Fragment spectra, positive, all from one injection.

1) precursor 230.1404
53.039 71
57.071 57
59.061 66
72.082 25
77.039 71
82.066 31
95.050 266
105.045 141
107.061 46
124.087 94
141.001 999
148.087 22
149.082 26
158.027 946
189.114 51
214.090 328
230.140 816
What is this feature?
Ion formula probably C12H16N5+. This spectrum alone may not be enough to confirm it. Some main peaks are unassigned, so the spectrum may be mixed. RT = 36 s

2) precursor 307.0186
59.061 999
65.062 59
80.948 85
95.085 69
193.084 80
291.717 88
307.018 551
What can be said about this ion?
Reads as inorganic or metal-containing ion. This scan alone may not settle the call. RT = 51 s

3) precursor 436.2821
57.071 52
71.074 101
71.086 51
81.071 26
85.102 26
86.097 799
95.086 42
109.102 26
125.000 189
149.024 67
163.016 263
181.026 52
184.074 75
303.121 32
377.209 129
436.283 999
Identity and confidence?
Low-mass fragments fit 95.086 C7H11+, 86.097 C5H12N+, 71.086 C5H11+. RT = 64 s

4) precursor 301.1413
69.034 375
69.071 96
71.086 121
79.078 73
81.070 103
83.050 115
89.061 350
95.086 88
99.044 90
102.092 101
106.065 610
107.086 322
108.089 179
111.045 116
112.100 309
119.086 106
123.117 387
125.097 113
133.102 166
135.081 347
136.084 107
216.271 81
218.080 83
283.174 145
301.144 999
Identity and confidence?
Ion formula probably C16H22NaO4+. This spectrum alone may not be enough to confirm it. RT = 57 s.
Peaks: 69.034 C4H5O+; 69.071 C5H9+; 71.086 C5H11+; 81.070 C6H9+; 83.050 C5H7O+; 95.086 C7H11+; 99.044 C5H7O2+; 107.086 C8H11+; 111.045 C6H7O2+; 119.086 C9H11+; 123.117 C9H15+; 125.097 C8H13O+; 133.102 C10H13+; 135.081 C9H11O+; 301.144 C16H22NaO4+ (precursor)

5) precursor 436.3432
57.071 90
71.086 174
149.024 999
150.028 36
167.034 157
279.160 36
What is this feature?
Likely formula C26H42O4 ([M+NH4]+, ion C26H46NO4+). RT = 39 s.
Peaks: 57.071 C4H9+; 71.086 C5H11+; 149.024 C8H5O3+; 167.034 C8H7O4+
Ranked candidates for C26H42O4 [M+NH4]+: 11% Dinonyl phthalate, CCCCCCCCCOC(=O)c1ccccc1C(=O)OCCCCCCCCC; 5% Octyl decyl phthalate, CCCCCCCCCCOC(=O)c1ccccc1C(=O)OCCCCCCCC; 4% 1-O-heptyl 2-O-undecyl benzene-1,2-dicarboxylate, CCCCCCCCCCCOC(=O)c1ccccc1C(=O)OCCCCCCC; 3% bis(2-ethylheptyl) benzene-1,2-dicarboxylate, CCCCCC(CC)COC(=O)c1ccccc1C(=O)OCC(CC)CCCCC; 77% other

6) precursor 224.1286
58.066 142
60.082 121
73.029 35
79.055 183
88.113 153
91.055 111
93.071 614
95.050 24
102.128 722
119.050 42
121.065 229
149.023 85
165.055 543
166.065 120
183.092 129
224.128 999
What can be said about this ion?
Composition C12H18NO3+; not identified further. RT = 35 s.
Peaks: 58.066 C3H8N+; 60.082 C3H10N+; 73.029 C3H5O2+; 79.055 C6H7+; 88.113 C5H14N+; 91.055 C7H7+; 93.071 C7H9+; 119.050 C8H7O+; 121.065 C8H9O+; 165.055 C9H9O3+ (C3H9N lost); 224.128 C12H18NO3+ (precursor)

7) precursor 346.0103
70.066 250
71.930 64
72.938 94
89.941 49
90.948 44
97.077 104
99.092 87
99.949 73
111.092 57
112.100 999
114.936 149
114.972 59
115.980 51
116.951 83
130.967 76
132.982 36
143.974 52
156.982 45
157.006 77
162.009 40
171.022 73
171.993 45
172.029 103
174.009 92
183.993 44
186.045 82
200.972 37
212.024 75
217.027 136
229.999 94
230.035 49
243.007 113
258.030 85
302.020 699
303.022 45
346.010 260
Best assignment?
Low-mass fragments fit 111.092 C6H11N2+, 99.092 C5H11N2+, 97.077 C5H9N2+, 70.066 C4H8N+. Possible markers: 70.066 (proline immonium). RT = 39 s

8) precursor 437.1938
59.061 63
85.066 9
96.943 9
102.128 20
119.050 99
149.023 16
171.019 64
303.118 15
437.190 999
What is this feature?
Low-mass fragments fit 102.128 C6H16N+, 59.061 C2H7N2+. RT = 50 s

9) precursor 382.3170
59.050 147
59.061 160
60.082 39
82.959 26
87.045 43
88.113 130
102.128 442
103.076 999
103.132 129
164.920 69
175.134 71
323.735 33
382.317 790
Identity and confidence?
Low-mass fragments fit 103.076 C5H11O2+, 102.128 C6H16N+, 88.113 C5H14N+. RT = 28 s

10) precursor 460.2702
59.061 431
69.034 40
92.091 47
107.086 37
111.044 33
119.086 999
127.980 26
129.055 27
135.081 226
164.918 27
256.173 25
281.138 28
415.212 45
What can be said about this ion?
Low-mass fragments fit 135.081 C9H11O+, 119.086 C9H11+. RT = 26 s

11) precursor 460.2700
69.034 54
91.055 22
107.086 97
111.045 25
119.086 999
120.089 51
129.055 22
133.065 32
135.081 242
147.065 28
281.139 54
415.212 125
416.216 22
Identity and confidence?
Low-mass fragments fit 135.081 C9H11O+, 119.086 C9H11+, 107.086 C8H11+, 69.034 C4H5O+. RT = 64 s

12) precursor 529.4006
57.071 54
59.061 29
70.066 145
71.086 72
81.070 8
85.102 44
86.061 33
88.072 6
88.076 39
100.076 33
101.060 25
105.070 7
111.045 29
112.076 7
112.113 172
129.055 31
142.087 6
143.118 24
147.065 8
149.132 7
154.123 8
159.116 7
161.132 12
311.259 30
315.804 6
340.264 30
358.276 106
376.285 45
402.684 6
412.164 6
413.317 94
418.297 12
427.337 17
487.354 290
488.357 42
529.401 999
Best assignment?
Likely Rocuronium, C=CC[N+]1(C2CC3C4CCC5CC(O)C(N6CCOCC6)CC5(C)C4CCC3(C)C2OC(C)=O)CCCC1 (C32H53N2O4, [M]+). RT = 51 s.
Peaks: 57.071 C4H9+; 59.061 C2H7N2+; 70.066 C4H8N+ pyrrolinium (proline/pyrrolidine immonium); 71.086 C5H11+; 85.102 C6H13+; 86.061 C4H8NO+ (*N1CCOCC1); 88.076 C4H10NO+ (*N1CCOCC1); 100.076 C5H10NO+ methylene-morpholinium; 101.060 C5H9O2+; 111.045 C6H7O2+; 112.113 C7H14N+; 129.055 C6H9O3+; 143.118 C7H15N2O+; 311.259 C19H35O3+; 358.276 C23H36NO2+; 418.297 C25H40NO4+; 529.401 C32H53N2O4+ (precursor)
Ranked candidates for C32H53N2O4 [M]+: 87% Rocuronium, C=CC[N+]1(C2CC3C4CCC5CC(O)C(N6CCOCC6)CC5(C)C4CCC3(C)C2OC(C)=O)CCCC1; 13% other

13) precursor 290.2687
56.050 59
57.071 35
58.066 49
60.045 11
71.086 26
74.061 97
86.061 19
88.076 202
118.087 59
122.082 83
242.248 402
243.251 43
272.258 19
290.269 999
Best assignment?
Likely formula C16H35NO3 ([M+H]+, ion C16H36NO3+). RT = 64 s.
Peaks: 56.050 C3H6N+; 57.071 C4H9+; 58.066 C3H8N+; 71.086 C5H11+; 74.061 C3H8NO+; 86.061 C4H8NO+; 88.076 C4H10NO+; 118.087 C5H12NO2+; 122.082 C4H12NO3+; 290.269 C16H36NO3+ (precursor)
Ranked candidates for C16H35NO3 [M+H]+: 49% N,N-bis(2-hydroxyethyl)dodecan-1-amine oxide, CCCCCCCCCCCC[N+]([O-])(CCO)CCO; 51% other

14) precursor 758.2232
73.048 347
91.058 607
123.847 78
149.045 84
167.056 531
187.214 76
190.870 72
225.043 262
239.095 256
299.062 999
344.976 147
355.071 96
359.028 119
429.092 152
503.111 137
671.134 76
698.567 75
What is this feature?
Reads as siloxane background ion. RT = 26 s

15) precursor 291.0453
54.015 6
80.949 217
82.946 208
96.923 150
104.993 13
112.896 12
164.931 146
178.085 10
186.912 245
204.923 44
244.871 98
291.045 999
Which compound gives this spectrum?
Reads as inorganic or metal-containing ion. RT = 41 s

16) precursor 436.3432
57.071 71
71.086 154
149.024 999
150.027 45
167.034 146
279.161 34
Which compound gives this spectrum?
Likely formula C26H42O4 ([M+NH4]+, ion C26H46NO4+). RT = 30 s.
Peaks: 57.071 C4H9+; 71.086 C5H11+; 149.024 C8H5O3+; 167.034 C8H7O4+
Ranked candidates for C26H42O4 [M+NH4]+: 11% Dinonyl phthalate, CCCCCCCCCOC(=O)c1ccccc1C(=O)OCCCCCCCCC; 5% Octyl decyl phthalate, CCCCCCCCCCOC(=O)c1ccccc1C(=O)OCCCCCCCC; 4% 1-O-heptyl 2-O-undecyl benzene-1,2-dicarboxylate, CCCCCCCCCCCOC(=O)c1ccccc1C(=O)OCCCCCCC; 3% bis(2-ethylheptyl) benzene-1,2-dicarboxylate, CCCCCC(CC)COC(=O)c1ccccc1C(=O)OCC(CC)CCCCC; 77% other

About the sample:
Sample origin: Homo sapiens
Preparation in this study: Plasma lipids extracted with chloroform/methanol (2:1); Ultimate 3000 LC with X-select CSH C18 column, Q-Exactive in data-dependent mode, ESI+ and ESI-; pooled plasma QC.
Extract: chloroform/methanol (2:1)
Material: plasma
Method: positive mode (ESI+)
Title: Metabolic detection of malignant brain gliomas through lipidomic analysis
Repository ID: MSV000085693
